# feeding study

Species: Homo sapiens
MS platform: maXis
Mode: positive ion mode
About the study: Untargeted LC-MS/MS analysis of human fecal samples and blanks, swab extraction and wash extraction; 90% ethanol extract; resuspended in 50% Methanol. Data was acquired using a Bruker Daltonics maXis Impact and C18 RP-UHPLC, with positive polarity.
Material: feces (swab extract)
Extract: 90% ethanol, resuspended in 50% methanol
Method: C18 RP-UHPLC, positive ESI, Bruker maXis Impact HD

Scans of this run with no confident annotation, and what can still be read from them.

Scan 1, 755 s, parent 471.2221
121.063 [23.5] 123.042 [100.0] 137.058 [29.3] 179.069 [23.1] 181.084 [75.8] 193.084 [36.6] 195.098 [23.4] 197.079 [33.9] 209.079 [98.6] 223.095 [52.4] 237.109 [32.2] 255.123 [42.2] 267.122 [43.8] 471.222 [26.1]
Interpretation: No annotation.

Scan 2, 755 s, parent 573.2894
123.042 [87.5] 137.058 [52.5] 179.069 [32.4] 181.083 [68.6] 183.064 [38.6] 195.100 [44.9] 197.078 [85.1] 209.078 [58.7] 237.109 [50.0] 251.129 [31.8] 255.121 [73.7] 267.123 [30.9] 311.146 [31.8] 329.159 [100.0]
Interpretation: Formula candidates: C26H46NaO12+ 0.12.

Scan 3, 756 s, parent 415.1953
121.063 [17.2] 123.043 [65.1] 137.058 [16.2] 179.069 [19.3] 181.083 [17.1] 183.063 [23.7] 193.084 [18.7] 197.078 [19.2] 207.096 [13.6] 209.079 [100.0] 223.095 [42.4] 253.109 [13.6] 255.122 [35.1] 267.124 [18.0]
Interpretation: Ion formula probably C18H32NaO9+. This ion alone may not settle the call. Confidence 0.87.
Peak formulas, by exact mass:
  223.095: C10H16NaO4+
  197.078: C8H14NaO4+
  193.084: C9H14NaO3+
  183.063: C7H12NaO4+
  181.083: C8H14NaO3+
  121.063: C6H10NaO+

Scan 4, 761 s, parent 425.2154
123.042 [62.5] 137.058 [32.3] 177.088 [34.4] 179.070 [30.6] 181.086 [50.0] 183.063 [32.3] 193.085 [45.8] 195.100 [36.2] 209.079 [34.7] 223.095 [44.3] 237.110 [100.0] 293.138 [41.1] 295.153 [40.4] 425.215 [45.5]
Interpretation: Ion C20H34NaO8+, likely [M+Na]+ of C20H34O8; structure open. Confidence 0.89.
Peak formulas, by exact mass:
  425.215: C20H34NaO8+ (precursor)
  293.138: C14H22NaO5+
  237.110: C11H18NaO4+
  223.095: C10H16NaO4+
  195.100: C9H16NaO3+
  183.063: C7H12NaO4+
  181.086: C10H13O3+
  179.070: C10H11O3+
  177.088: C9H14NaO2+

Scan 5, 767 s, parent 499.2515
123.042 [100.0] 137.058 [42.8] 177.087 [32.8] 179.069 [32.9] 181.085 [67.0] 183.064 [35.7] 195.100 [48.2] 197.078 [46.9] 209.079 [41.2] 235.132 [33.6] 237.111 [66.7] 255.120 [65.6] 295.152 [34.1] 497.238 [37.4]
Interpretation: Formula candidates: C23H40NaO10+ 0.15.

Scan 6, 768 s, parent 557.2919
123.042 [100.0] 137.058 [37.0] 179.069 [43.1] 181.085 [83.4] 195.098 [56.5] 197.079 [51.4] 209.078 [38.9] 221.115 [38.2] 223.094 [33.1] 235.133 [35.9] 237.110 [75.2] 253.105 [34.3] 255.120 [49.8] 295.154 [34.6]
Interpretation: Formula candidates: C26H46NaO11+ 0.12.

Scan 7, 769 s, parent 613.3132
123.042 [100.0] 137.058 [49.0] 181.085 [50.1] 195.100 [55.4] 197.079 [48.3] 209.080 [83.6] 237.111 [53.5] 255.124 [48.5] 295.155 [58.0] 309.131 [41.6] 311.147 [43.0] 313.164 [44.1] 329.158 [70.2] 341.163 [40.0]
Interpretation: Formula candidates: C36H46NaO7+ 0.08.

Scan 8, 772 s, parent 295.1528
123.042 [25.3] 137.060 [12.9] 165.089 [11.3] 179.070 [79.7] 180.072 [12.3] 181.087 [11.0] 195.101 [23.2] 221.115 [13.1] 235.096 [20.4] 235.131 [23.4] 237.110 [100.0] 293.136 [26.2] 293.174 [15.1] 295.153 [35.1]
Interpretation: Ion formula probably C14H24NaO5+. Confidence 0.80.
Peak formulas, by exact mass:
  295.153: C14H24NaO5+ (precursor)
  237.110: C11H18NaO4+ loss of C3H6O
  235.131: C12H20NaO3+ loss of C2H4O2
  235.096: C11H16NaO4+ loss of C3H8O
  221.115: C11H18NaO3+ loss of C3H6O2
  181.087: C10H13O3+
  179.070: C8H12NaO3+
  165.089: C8H14NaO2+
Possible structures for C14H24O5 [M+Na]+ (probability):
  1,2-bis[(4S)-2,2-dimethyl-1,3-dioxolan-4-yl]but-3-en-2-ol, C=CC(O)(CC1COC(C)(C)O1)C1COC(C)(C)O1, p=0.16
  other, p=0.84

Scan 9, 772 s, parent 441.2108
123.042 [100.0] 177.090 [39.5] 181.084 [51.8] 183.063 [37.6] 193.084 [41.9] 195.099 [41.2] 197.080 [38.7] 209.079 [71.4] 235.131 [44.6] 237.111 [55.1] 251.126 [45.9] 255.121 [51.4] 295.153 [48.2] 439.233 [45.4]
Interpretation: Ion formula probably C20H34NaO9+. This scan alone may not settle the call. Confidence 0.67.
Peak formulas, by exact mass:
  295.153: C14H24NaO5+
  251.126: C12H20NaO4+
  195.099: C9H16NaO3+
  193.084: C9H14NaO3+
  183.063: C7H12NaO4+
  181.084: C8H14NaO3+
  177.090: C9H14NaO2+

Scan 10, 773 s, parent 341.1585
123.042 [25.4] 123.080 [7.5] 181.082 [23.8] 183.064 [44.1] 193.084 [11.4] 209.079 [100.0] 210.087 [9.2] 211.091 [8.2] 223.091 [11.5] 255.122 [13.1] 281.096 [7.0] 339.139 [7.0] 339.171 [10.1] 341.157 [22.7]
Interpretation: Ion formula probably C15H26NaO7+. This spectrum alone may not be enough to confirm it. Confidence 0.50.
Peak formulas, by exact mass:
  341.157: C15H26NaO7+ (precursor)
  193.084: C9H14NaO3+

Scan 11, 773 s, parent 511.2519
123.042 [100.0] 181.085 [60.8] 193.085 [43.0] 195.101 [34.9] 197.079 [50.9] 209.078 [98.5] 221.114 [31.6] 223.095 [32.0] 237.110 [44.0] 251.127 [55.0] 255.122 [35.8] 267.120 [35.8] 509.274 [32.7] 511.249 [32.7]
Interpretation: Ion formula probably C22H35N6O8+. This spectrum alone may not be enough to confirm it. Confidence 0.68.
Peak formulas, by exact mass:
  511.249: C22H35N6O8+ (precursor)
  195.101: C11H15O3+
  181.085: C10H13O3+
Possible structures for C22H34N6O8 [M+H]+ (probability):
  CC(NC(=O)C1CCCN1C(=O)CNC(=O)C1CC(O)CN1C(=O)C1CCCN1C(=O)CN)C(=O)O, p=0.45
  other, p=0.55

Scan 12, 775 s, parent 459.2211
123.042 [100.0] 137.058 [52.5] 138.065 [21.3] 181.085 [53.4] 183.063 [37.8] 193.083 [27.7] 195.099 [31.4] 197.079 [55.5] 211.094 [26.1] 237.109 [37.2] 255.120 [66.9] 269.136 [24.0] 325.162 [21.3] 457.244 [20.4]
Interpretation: Formula candidates: C20H36NaO10+ 0.14.

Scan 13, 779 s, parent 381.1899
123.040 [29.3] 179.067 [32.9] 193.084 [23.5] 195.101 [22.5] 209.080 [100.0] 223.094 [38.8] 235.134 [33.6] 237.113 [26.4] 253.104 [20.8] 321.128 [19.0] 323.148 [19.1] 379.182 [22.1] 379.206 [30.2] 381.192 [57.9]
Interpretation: Ion C18H30NaO7+, likely [M+Na]+ of C18H30O7; structure open. This scan alone may not settle the call. Confidence 0.88.
Peak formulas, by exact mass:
  381.192: C18H30NaO7+ (precursor)
  253.104: C11H18NaO5+
  237.113: C13H17O4+
  235.134: C14H19O3+
  223.094: C10H16NaO4+
  195.101: C11H15O3+
  193.084: C9H14NaO3+
  179.067: C8H12NaO3+

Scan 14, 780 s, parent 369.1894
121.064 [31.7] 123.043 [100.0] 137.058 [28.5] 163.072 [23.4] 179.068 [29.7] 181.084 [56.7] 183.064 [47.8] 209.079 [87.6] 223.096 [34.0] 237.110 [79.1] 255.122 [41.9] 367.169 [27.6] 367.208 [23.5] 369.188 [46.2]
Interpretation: Ion C17H30NaO7+, likely [M+Na]+ of C17H30O7; structure open. Confidence 0.81.
Peak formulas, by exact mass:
  369.188: C17H30NaO7+ (precursor)
  237.110: C11H18NaO4+
  223.096: C10H16NaO4+
  181.084: C8H14NaO3+
  179.068: C8H12NaO3+
  163.072: C8H12NaO2+
  121.064: C8H9O+

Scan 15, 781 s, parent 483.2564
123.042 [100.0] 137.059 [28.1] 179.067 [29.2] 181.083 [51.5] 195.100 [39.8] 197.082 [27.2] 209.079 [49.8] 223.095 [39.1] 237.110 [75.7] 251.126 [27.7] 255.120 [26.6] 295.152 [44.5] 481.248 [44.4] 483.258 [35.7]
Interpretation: Formula candidates: C23H40NaO9+ 0.12.

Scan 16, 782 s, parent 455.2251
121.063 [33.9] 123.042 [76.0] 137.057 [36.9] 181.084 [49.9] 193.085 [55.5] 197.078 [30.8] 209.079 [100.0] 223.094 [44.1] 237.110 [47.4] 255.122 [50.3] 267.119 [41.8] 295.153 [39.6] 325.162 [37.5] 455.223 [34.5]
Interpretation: Ion C21H36NaO9+, likely [M+Na]+ of C21H36O9; structure open. This scan alone may not settle the call. Confidence 0.72.
Peak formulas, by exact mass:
  455.223: C21H36NaO9+ (precursor)
  325.162: C15H26NaO6+
  267.119: C12H20NaO5+
  237.110: C11H18NaO4+
  223.094: C10H16NaO4+
  197.078: C8H14NaO4+
  181.084: C8H14NaO3+
  121.063: C6H10NaO+

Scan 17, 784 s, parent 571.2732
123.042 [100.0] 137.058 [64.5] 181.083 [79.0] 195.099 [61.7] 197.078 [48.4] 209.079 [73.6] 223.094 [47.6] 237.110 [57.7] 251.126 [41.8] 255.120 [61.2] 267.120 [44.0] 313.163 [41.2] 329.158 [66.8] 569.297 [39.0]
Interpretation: Formula candidates: C26H44NaO12+ 0.11.

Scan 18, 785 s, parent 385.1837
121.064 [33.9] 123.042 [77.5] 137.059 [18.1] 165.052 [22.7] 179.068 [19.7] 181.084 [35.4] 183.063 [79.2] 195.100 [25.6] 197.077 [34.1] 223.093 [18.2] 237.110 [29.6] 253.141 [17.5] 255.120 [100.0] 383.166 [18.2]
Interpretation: Ion formula probably C17H30NaO8+. Confidence 0.60.
Peak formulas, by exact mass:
  255.120: C11H20NaO5+
  253.141: C12H22NaO4+
  237.110: C11H18NaO4+
  223.093: C10H16NaO4+
  195.100: C9H16NaO3+
  183.063: C7H12NaO4+
  181.084: C8H14NaO3+
  179.068: C8H12NaO3+
  165.052: C7H10NaO3+

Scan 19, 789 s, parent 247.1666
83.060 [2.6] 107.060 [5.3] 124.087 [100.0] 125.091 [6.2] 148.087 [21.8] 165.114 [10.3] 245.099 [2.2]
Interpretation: Ion formula probably C12H19N6+. Confidence 0.74.
Peak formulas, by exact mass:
  165.114: C8H13N4+ loss of C4H6N2
  148.087: C8H10N3+ loss of C4H9N3
  124.087: C6H10N3+
  107.060: C6H7N2+

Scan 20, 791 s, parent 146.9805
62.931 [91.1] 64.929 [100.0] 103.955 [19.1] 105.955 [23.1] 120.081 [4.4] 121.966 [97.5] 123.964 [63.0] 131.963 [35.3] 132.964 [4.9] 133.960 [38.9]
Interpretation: Likely inorganic or metal-containing ion. Confidence 0.80.

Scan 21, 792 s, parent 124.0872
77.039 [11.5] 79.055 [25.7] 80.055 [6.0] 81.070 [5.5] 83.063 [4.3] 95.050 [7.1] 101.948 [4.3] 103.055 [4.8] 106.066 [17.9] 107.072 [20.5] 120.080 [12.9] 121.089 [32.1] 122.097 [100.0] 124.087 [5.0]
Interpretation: Ion formula probably C6H10N3+. This scan alone may not settle the call. Much of the strong signal is not assigned to this ion.

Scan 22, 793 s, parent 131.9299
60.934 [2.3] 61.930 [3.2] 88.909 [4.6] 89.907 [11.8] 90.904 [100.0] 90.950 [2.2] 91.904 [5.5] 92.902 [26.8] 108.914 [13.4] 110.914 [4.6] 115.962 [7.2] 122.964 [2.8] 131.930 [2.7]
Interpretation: Likely inorganic or metal-containing ion. Confidence 0.80.

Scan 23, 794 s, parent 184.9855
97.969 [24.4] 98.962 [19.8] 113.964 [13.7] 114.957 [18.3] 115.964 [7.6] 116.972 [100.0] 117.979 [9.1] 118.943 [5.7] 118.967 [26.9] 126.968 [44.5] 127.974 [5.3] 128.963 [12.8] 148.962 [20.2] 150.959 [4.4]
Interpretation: Likely inorganic or metal-containing ion. Confidence 0.80.

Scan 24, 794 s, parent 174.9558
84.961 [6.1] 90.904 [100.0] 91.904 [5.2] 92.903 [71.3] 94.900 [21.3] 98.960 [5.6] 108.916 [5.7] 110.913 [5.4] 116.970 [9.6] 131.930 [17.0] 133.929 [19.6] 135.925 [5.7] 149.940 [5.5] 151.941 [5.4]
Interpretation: Likely inorganic or metal-containing ion. Confidence 0.80.

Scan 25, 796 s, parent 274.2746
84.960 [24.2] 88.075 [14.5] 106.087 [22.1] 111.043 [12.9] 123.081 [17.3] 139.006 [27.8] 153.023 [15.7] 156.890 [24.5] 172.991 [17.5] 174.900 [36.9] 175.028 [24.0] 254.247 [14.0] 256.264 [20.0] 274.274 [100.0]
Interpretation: Ion formula probably C16H36NO2+.

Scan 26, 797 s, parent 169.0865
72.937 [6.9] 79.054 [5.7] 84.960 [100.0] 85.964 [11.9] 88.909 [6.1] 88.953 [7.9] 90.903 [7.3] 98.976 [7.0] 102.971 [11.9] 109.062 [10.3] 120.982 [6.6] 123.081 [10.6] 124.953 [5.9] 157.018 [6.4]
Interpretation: Ion formula probably C9H13O3+. This spectrum alone may not be enough to confirm it. Much of the strong signal is not assigned to this ion.

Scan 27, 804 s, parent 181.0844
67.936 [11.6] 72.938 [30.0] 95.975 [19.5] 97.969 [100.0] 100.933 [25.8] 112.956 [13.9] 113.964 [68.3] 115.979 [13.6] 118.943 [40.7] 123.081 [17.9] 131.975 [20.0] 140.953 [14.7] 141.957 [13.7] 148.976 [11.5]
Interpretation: Likely inorganic or metal-containing ion. Confidence 0.80.
